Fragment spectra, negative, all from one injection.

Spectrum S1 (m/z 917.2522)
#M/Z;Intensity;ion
268.038;35;C15H8O5-•
283.061;100;C16H11O5-
Tentative composition C46H45O20-. Confidence 0.53. Collision energy 27.5.

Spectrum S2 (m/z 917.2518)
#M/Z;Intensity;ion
239.166;2;
268.038;32;C15H8O5-•
283.061;100;C16H11O5-
283.151;2;
Tentative composition C46H45O20-. Confidence 0.53. Collision energy 27.5.

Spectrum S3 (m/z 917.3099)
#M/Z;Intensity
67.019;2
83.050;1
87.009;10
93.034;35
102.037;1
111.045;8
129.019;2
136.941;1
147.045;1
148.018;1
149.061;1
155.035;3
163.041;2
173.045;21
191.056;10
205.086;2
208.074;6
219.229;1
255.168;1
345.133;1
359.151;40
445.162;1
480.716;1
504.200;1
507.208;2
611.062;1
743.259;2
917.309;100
Low-mass fragments fit 111.045 C6H7O2-, 93.034 C6H5O-, 87.009 C3H3O3-, 67.019 C4H3O-. Commonly read as 93.034 (phenolate), though other structures fit. Collision energy 27.5.

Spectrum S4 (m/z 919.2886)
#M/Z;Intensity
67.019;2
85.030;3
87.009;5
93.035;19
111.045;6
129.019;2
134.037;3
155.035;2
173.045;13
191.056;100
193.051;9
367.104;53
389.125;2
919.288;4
Low-mass fragments fit 111.045 C6H7O2-, 93.035 C6H5O-, 87.009 C3H3O3-. Commonly read as 93.035 (phenolate), though other structures fit. Collision energy 27.5.

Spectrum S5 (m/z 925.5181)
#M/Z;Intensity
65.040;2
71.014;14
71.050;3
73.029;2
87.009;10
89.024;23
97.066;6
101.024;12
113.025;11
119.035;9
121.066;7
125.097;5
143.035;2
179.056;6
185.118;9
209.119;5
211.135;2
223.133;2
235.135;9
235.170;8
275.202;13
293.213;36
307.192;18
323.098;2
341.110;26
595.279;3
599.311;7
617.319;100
Low-mass fragments fit 121.066 C8H9O-, 113.025 C5H5O3-, 101.024 C4H5O3-, 97.066 C6H9O-, 89.024 C3H5O3-, 87.009 C3H3O3-, 71.014 C3H3O2-. Commonly read as 89.024 (lactate), though other structures fit. Collision energy 27.5.

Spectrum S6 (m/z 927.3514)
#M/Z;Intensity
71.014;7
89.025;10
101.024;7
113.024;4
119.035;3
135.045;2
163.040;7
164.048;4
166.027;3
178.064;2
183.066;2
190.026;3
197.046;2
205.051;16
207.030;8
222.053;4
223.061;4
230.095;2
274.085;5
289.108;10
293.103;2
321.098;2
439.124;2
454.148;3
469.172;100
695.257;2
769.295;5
Low-mass fragments fit 101.024 C4H5O3-, 89.025 C3H5O3-, 71.014 C3H3O2-. Collision energy 27.5.

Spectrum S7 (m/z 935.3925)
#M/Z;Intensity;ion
71.014;3;
72.993;1;
89.024;4;C3H5O3-
97.030;1;
99.009;1;
101.024;2;
113.025;1;
119.035;1;
163.113;4;
164.048;5;
166.028;1;
179.036;1;
179.071;3;
181.123;23;C11H17O2-
190.027;8;
205.051;29;C11H9O4-
207.103;41;C12H15O3-
208.038;1;
222.053;1;
223.061;7;C11H11O5-
225.113;100;C12H17O4-
463.161;5;C23H27O10-
469.172;72;C22H29O11-
709.271;3;
740.362;1;
Tentative composition C46H63O20-. Confidence 0.60. Collision energy 27.5.

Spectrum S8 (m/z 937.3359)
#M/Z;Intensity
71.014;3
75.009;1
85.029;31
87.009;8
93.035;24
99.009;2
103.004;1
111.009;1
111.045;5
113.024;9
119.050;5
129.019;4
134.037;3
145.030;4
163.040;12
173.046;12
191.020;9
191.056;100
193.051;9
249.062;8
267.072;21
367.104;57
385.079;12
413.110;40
Low-mass fragments fit 113.024 C5H5O3-, 111.045 C6H7O2-, 93.035 C6H5O-, 87.009 C3H3O3-, 85.029 C4H5O2-. Commonly read as 93.035 (phenolate), though other structures fit. Collision energy 27.5.

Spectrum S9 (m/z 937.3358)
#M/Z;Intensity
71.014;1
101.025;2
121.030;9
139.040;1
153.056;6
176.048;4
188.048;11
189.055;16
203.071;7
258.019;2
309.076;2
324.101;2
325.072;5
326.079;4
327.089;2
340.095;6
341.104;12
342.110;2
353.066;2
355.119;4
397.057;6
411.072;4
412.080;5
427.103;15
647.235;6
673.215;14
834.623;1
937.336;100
Low-mass fragments fit 153.056 C8H9O3-, 139.040 C7H7O3-, 101.025 C4H5O3-, 71.014 C3H3O2-. Collision energy 27.5.

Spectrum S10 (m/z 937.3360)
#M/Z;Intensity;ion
111.009;2;
113.024;5;C5H5O3-
121.029;2;
149.024;14;C8H5O3-
153.020;2;
164.048;86;C9H8O3-•
166.027;3;
176.011;2;
177.056;2;
179.071;72;C10H11O3-
180.043;2;
183.066;6;C9H11O4-
190.028;2;
191.036;2;
195.067;3;
205.051;10;C11H9O4-
208.038;3;
222.053;13;C11H10O5-•
223.061;15;C11H11O5-
237.077;6;C12H13O5-
329.104;2;
413.145;19;C19H25O10-
463.162;100;C23H27O10-
484.815;2;
560.719;2;
637.217;17;
715.260;7;C36H43O15-
877.316;26;C42H53O20- loss of C2H4O2
Tentative composition C44H57O22-. Confidence 0.78. Collision energy 27.5.

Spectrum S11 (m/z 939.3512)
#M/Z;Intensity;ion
71.014;2;
85.029;2;
101.025;3;
113.024;2;
149.024;2;
152.012;1;
164.048;9;
175.003;3;
179.072;2;
190.027;32;C10H6O4-•
205.051;87;C11H9O4-
208.038;3;
209.046;3;
223.061;10;C11H11O5-
439.124;2;
454.150;2;
469.172;100;C22H29O11-
Tentative composition C44H59O22-. Confidence 0.51. Collision energy 27.5.

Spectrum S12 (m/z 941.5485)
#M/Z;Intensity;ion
69.024;2;
71.014;20;C3H3O2-
73.029;3;
85.030;2;
87.008;2;
89.024;32;C3H5O3-
95.014;2;
97.030;2;
101.024;24;C4H5O3-
113.024;8;C5H5O3-
113.097;25;C7H13O-
119.035;9;C4H7O4-
125.024;8;C6H5O3-
131.034;3;
139.113;3;
143.035;3;
161.046;4;
221.192;8;C15H25O-
235.082;9;C9H15O7-
247.170;2;
265.153;2;
265.181;56;C16H25O3-
277.217;80;C18H29O2-
305.087;2;
397.135;100;C15H25O12-
410.376;2;
415.148;27;C15H27O13-
675.361;78;C33H55O14-
Tentative composition C49H81O17-. Confidence 0.72. Collision energy 27.5.

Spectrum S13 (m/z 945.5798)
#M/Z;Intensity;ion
71.014;20;C3H3O2-
85.029;4;C4H5O2-
87.009;3;
89.024;28;C3H5O3-
101.024;8;C4H5O3-
113.025;6;C5H5O3-
119.035;5;C4H7O4-
171.103;19;C9H15O3-
181.194;4;
183.102;26;C10H15O3-
239.165;8;C14H23O3-
251.165;8;C15H23O3-
255.233;83;C16H31O2-
291.196;26;C18H27O3-
309.208;100;C18H29O4-
333.092;4;C24H13O2-
397.136;48;C15H25O12-
415.147;15;C15H27O13-
646.914;4;
653.381;34;
659.191;4;
689.340;21;C33H53O15-
707.356;6;
741.920;5;
945.584;39;C49H85O17- precursor
Tentative composition C49H85O17-. Confidence 0.57. Collision energy 27.5.

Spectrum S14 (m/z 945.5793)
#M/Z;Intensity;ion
71.014;19;C3H3O2-
72.993;1;
73.029;3;
83.014;3;
85.030;3;
87.009;4;C3H3O3-
89.024;28;C3H5O3-
97.029;3;
101.024;22;C4H5O3-
113.025;11;C5H5O3-
119.035;6;C4H7O4-
125.024;10;C6H5O3-
133.051;1;
143.034;1;
161.045;4;C6H9O5-
179.056;3;
221.067;1;
235.083;8;C9H15O7-
267.197;74;C16H27O3-
279.233;100;C18H31O2-
305.088;1;
397.135;98;C15H25O12-
415.146;26;C15H27O13-
677.376;82;C33H57O14-
821.205;1;
Tentative composition C49H85O17-. Confidence 0.58. Collision energy 27.5.

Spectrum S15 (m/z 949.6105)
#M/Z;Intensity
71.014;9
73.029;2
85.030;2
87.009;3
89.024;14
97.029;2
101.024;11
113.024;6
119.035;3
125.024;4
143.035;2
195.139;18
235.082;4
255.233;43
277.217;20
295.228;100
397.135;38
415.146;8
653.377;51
Low-mass fragments fit 113.024 C5H5O3-, 101.024 C4H5O3-, 89.024 C3H5O3-, 71.014 C3H3O2-. Collision energy 27.5.

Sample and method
Organism listed for the study: Coptis chinensis
Instrument: Q Exactive
Data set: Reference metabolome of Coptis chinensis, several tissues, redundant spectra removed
